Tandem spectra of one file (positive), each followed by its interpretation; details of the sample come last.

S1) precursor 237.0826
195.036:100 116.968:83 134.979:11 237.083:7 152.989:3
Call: Probably not a sample metabolite as such: calcium adduct ion, CaC8H21O3S+. Estimated probability 0.93. RT 1076 s.

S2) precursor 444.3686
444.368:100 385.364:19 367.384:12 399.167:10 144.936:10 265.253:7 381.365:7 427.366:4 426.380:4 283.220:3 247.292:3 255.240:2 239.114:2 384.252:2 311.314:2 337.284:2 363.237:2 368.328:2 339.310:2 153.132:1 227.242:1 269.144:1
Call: Tentative composition C25H50NO5+. This scan alone may not settle the call. RT 1092 s.

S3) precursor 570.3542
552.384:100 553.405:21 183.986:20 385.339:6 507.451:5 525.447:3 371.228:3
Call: The ion is C30H53NO7P+. This scan alone may not settle the call. Some main peaks are unassigned, so the spectrum may be mixed. RT 1038 s.

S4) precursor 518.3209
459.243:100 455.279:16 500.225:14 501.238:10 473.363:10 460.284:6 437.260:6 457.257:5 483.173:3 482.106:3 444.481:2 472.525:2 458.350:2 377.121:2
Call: Tentative composition C24H50NNaO7P+. Some main peaks are unassigned, so the spectrum may be mixed. RT 1124 s.

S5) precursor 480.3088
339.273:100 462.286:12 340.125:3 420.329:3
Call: Tentative composition C23H47NO7P+. This scan alone may not settle the call. RT 1087 s.

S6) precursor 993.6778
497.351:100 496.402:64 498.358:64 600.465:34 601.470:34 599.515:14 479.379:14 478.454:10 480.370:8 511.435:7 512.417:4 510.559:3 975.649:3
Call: Tentative composition C48H101N2O14P2+. The selected precursor is its M+2 isotope peak. Estimated probability 0.56. RT 1067 s.

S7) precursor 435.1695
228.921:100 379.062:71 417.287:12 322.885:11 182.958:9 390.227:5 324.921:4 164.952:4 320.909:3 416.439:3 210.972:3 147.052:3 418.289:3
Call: Tentative composition C19H33O7P2+. This scan alone may not settle the call. Some main peaks are unassigned, so the spectrum may be mixed. RT 1105 s.

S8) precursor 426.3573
381.361:100 367.283:86[C22H39O4+ (C3H9N lost)] 265.194:23 283.177:18 408.284:18 297.183:14 311.233:14 269.119:13 255.165:11 409.328:10 363.309:8 241.126:7 247.246:7 366.320:6 227.260:5 368.221:5 325.203:5 213.110:4 385.127:4 195.206:3 157.023:3 123.089:3
Call: Tentative composition C25H48NO4+. Estimated probability 0.83. RT 1123 s.

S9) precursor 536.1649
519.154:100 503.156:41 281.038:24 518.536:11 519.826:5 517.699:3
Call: Likely siloxane background ion. This scan alone may not settle the call. Estimated probability 0.93. RT 1090 s.

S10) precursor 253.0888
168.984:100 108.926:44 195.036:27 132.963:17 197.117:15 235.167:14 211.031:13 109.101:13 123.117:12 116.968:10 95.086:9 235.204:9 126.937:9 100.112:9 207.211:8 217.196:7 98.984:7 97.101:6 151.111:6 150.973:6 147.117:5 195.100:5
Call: Low-mass fragments fit 147.117 C11H15+, 123.117 C9H15+, 109.101 C8H13+, 97.101 C7H13+, 95.086 C7H11+. No formula scored well. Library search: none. RT 1074 s.

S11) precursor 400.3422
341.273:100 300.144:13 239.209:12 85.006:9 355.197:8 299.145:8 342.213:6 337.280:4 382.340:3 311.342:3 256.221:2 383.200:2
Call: Tentative composition C23H46NO4+. This scan alone may not settle the call. Some main peaks are unassigned, so the spectrum may be mixed. RT 1057 s.

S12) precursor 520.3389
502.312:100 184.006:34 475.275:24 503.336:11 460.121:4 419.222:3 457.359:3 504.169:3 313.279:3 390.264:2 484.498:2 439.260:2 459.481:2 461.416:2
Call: Tentative composition C26H51NO7P+. Some main peaks are unassigned, so the spectrum may be mixed. RT 1040 s.

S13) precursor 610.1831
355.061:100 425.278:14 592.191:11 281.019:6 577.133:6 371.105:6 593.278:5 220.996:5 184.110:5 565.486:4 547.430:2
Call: Likely siloxane background ion. This scan alone may not settle the call. Estimated probability 0.93. RT 1106 s.

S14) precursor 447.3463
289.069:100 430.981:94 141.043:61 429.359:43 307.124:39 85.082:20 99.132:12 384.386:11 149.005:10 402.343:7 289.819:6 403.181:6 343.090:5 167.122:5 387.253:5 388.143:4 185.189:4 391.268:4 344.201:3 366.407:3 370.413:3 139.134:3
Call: Tentative composition C28H47O4+. This scan alone may not settle the call. Some main peaks are unassigned, so the spectrum may be mixed. RT 1109 s.

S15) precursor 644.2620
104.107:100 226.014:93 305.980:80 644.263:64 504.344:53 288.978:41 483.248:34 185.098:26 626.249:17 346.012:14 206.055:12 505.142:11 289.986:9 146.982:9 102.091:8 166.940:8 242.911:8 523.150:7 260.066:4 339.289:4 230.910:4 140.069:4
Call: Low-mass fragments fit 104.107 C5H14NO+, 102.091 C5H12NO+. No formula scored well. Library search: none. RT 1130 s.

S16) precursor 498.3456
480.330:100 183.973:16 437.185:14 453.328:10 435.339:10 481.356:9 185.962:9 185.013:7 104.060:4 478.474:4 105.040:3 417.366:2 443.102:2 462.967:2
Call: Tentative composition C24H51NO7P+. The selected precursor is its M+2 isotope peak. RT 1122 s.

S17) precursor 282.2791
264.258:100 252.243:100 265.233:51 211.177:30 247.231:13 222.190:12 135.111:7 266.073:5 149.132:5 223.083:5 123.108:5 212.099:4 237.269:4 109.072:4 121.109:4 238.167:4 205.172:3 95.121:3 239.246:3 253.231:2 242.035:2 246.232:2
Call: Tentative composition C18H36NO+. Some main peaks are unassigned, so the spectrum may be mixed. RT 1096 s.

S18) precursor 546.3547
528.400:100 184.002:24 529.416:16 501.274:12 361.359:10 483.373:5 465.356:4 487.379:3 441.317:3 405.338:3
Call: The ion is C28H53NO7P+. This scan alone may not settle the call. Some main peaks are unassigned, so the spectrum may be mixed. RT 1101 s.

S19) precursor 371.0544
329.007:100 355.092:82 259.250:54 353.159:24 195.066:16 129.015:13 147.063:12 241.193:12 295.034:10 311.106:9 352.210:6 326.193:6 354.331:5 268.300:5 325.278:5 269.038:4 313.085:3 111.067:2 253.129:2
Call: Likely metal adduct ion. This scan alone may not settle the call. Estimated probability 0.76. RT 1050 s.

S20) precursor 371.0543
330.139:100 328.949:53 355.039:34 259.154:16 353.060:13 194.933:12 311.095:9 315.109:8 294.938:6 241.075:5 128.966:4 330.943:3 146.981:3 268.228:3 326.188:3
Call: Likely metal adduct ion. This scan alone may not settle the call. Estimated probability 0.76. RT 1116 s.

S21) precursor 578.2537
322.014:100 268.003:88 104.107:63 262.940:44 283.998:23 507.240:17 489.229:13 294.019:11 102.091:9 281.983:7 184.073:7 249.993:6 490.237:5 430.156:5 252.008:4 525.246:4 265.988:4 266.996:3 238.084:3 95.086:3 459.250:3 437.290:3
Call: Low-mass fragments fit 104.107 C5H14NO+, 102.091 C5H12NO+. No formula scored well. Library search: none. RT 1062 s.

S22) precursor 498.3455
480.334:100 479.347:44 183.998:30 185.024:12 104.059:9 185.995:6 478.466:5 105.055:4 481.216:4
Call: Tentative composition C24H51NO7P+. The selected precursor is its M+2 isotope peak. RT 1052 s.

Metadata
Species: Mus musculus
Instrument: LTQ Orbitrap Velos Pro
Sample metadata: material: lung; method: lipidomics LC-MS/MS positive mode, LTQ Orbitrap Velos Pro; time: 4 days
Data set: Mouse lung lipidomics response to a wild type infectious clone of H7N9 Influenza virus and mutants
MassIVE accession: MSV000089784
